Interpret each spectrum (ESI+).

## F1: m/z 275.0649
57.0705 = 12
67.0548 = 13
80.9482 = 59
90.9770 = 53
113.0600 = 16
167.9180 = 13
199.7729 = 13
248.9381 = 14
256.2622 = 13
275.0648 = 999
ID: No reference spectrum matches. Formula: undetermined. By mass alone: 113.0600 C6H9O2+. It comes off at 4.2 min.

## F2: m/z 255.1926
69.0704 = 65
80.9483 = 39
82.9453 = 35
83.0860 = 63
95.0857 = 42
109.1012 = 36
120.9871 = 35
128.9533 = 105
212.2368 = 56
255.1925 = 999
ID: Composition C13H28NaO3+; not identified further. This ion alone may not settle the call. It comes off at 5.0 min.

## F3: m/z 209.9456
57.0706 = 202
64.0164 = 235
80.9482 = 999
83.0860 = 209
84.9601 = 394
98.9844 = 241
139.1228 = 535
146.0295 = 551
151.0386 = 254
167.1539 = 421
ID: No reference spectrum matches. Formula: undetermined. It comes off at 5.3 min.

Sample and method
Organism or sample type: Homo sapiens
Mass spectrometer: Q Exactive
Material: blood plasma
Study: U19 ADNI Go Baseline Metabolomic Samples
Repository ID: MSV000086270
